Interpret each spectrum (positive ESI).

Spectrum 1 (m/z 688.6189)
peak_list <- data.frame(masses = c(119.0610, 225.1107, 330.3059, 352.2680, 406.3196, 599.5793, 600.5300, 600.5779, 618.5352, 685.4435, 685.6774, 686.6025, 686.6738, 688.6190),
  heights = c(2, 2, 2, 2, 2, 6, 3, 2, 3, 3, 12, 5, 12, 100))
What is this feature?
Likely inorganic or metal-containing ion. (p = 0.80). Observed at 345 s.

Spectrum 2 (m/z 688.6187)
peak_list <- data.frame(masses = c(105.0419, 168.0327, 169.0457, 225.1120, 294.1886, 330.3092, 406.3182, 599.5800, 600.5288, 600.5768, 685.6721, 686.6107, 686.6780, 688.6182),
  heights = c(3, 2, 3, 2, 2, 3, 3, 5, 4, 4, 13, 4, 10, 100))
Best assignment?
Likely inorganic or metal-containing ion. (p = 0.80). Observed at 348 s.

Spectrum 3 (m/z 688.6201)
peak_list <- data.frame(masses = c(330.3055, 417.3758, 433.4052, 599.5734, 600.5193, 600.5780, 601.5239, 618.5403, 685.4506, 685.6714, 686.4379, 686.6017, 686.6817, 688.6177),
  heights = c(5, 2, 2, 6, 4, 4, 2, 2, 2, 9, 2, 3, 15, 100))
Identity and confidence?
Likely inorganic or metal-containing ion. (p = 0.80). Observed at 350 s.

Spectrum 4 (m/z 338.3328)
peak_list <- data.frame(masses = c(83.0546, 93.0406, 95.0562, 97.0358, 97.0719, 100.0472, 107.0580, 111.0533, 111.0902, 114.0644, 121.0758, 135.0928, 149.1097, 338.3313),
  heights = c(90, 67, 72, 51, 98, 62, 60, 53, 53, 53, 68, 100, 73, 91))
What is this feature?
By mass alone: 121.0758 C7H9N2+. Observed at 351 s.

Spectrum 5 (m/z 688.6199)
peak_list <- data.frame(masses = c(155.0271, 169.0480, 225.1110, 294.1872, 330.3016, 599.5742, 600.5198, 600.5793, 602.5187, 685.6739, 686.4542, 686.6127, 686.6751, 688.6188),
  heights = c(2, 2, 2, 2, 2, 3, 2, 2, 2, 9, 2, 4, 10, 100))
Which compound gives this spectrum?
Likely inorganic or metal-containing ion. This scan alone may not settle the call. (p = 0.78). Observed at 351 s.

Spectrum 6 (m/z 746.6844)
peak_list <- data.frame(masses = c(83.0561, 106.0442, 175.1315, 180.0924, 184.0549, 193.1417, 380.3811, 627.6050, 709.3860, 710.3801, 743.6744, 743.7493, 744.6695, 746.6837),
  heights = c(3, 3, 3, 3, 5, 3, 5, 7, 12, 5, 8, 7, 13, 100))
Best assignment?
Ion formula probably C51H88NO2+. This scan alone may not settle the call. Observed at 370 s.

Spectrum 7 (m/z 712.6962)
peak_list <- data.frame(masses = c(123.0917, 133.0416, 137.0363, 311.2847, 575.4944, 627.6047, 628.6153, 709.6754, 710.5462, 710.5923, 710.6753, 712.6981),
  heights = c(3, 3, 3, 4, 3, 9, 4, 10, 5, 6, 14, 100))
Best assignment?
Ion formula probably C48H90NO2+. This scan alone may not settle the call. Observed at 371 s.

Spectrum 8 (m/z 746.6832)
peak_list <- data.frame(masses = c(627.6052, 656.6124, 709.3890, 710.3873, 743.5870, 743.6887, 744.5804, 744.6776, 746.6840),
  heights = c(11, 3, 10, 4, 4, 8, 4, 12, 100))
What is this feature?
Ion formula probably C51H88NO2+. This scan alone may not settle the call. Observed at 371 s.

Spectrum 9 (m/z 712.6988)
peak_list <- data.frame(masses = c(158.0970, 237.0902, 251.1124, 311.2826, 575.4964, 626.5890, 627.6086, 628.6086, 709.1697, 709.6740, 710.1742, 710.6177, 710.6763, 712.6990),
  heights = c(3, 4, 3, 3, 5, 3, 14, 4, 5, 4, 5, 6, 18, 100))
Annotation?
Ion formula probably C48H90NO2+. This scan alone may not settle the call. Observed at 373 s.

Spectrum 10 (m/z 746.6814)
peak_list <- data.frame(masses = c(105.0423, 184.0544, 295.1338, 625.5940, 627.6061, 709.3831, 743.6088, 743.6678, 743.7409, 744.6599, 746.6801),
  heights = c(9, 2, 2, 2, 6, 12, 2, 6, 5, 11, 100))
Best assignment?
Ion formula probably C51H88NO2+. This scan alone may not settle the call. Observed at 375 s.

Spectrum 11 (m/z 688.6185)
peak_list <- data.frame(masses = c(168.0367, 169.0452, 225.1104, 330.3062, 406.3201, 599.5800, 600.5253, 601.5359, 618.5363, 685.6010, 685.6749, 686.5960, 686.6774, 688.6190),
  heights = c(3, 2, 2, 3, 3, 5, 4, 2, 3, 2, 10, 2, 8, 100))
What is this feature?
Likely inorganic or metal-containing ion. This scan alone may not settle the call. (p = 0.78). Observed at 382 s.

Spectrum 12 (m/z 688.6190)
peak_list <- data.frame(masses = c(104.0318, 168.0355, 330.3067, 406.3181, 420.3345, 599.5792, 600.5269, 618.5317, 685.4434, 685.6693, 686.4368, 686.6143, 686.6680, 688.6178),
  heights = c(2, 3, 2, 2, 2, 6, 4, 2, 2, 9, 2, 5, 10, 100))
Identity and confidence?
Likely inorganic or metal-containing ion. This scan alone may not settle the call. (p = 0.78). Observed at 384 s.

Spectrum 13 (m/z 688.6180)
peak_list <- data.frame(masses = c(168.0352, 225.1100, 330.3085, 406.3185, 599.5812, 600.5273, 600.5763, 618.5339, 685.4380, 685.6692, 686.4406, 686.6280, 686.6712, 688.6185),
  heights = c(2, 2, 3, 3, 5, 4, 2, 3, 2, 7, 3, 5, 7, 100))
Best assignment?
Likely inorganic or metal-containing ion. This scan alone may not settle the call. (p = 0.78). Observed at 386 s.

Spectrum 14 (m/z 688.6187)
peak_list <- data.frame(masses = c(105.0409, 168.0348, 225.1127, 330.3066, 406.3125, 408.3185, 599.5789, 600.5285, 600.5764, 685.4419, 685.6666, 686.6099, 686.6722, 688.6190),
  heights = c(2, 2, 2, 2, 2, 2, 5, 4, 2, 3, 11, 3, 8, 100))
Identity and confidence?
Likely inorganic or metal-containing ion. This scan alone may not settle the call. (p = 0.78). Observed at 387 s.

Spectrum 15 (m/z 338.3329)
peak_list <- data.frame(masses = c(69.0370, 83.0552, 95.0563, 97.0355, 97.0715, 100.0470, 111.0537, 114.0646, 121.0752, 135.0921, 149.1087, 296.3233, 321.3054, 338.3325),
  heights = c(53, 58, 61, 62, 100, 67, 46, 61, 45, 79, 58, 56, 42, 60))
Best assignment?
Mass differences fit NH3 to 321.3054. By mass alone: 135.0921 C8H11N2+. Observed at 388 s.

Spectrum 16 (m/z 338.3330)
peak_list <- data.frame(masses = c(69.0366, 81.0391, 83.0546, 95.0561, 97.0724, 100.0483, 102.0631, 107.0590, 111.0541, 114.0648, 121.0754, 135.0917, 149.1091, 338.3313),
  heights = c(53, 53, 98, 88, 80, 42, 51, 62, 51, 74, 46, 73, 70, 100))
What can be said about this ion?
By mass alone: 135.0917 C8H11N2+. Observed at 390 s.

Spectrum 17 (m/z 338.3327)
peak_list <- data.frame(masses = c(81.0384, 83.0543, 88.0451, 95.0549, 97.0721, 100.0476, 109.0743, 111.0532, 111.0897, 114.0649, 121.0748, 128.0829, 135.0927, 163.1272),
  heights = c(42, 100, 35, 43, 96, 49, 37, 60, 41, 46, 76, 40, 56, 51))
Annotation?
No confident match or formula. Observed at 393 s.

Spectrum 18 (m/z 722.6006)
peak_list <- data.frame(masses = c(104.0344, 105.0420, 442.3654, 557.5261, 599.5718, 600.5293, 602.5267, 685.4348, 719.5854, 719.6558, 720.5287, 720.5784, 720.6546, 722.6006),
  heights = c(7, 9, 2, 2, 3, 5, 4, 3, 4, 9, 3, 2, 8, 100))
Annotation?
By mass alone: 104.0344 C3H6NO3+. Observed at 402 s.

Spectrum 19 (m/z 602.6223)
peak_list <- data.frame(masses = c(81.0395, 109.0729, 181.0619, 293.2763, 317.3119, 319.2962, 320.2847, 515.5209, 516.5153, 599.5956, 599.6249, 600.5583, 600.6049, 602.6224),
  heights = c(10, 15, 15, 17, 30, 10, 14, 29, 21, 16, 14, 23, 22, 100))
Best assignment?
No annotation. Observed at 415 s.

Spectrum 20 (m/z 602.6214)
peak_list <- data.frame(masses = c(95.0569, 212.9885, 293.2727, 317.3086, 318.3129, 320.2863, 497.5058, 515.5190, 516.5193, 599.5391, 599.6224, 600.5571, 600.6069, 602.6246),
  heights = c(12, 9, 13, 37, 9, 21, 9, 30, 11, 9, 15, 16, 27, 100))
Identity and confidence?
Unknown. Observed at 426 s.

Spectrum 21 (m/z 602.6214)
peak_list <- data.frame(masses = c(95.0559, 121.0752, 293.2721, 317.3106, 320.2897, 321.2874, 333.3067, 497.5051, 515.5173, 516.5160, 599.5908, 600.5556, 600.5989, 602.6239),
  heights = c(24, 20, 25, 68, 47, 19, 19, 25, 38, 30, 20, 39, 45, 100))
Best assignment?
Unknown. Observed at 429 s.

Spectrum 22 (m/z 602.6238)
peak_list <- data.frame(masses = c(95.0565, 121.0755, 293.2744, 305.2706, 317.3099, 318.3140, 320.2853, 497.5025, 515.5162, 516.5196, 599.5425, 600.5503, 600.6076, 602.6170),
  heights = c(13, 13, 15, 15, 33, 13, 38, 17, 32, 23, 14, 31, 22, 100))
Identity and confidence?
By mass alone: 121.0755 C7H9N2+. Observed at 431 s.

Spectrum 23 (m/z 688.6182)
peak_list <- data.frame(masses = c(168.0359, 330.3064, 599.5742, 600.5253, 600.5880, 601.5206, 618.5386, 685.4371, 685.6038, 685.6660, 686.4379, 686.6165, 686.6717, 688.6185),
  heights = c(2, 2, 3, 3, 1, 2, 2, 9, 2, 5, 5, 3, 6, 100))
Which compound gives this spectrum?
Likely inorganic or metal-containing ion. This scan alone may not settle the call. (p = 0.78). Observed at 457 s.

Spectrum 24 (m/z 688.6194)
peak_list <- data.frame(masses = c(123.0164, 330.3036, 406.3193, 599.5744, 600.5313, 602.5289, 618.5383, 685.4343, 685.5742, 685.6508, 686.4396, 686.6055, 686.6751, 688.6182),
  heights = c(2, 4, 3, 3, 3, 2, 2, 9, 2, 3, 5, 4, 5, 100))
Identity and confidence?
Likely inorganic or metal-containing ion. This scan alone may not settle the call. (p = 0.78). Observed at 459 s.

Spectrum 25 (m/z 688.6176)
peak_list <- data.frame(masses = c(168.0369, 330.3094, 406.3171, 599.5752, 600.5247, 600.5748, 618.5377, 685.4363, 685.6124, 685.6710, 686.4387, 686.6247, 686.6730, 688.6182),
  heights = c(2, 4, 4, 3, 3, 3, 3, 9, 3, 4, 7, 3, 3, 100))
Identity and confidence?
Likely inorganic or metal-containing ion. This scan alone may not settle the call. (p = 0.76). Observed at 461 s.

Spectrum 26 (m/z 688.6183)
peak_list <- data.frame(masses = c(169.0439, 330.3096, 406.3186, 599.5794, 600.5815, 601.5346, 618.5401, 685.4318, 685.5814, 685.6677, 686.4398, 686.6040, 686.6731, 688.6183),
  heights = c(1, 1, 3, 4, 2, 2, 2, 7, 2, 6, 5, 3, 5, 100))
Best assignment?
Likely inorganic or metal-containing ion. This scan alone may not settle the call. (p = 0.78). Observed at 462 s.

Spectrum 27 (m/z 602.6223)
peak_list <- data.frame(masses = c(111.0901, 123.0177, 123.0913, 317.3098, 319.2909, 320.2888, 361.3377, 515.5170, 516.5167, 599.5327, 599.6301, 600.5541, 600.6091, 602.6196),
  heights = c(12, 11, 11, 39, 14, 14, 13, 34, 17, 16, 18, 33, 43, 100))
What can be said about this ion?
By mass alone: 123.0913 C7H11N2+. Observed at 471 s.

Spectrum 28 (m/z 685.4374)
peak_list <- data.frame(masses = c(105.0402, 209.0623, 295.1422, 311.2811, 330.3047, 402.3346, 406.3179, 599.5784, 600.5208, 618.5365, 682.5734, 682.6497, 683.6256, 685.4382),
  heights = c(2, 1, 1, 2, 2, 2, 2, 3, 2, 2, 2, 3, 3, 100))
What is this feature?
Ion formula probably C42H63NaO4P+. Another ion of the same compound would help confirm this. Observed at 475 s.

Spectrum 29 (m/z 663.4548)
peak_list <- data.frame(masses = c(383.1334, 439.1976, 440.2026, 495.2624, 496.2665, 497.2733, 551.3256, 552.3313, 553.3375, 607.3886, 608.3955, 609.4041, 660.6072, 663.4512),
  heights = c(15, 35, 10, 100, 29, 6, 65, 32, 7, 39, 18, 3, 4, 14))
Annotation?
Ion formula C42H64O4P+; adduct and structure open. This scan alone may not settle the call. Observed at 478 s.

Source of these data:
Mass spectrometer: impact HD
Run type: blank
Project: Moorena bouillonii extracts
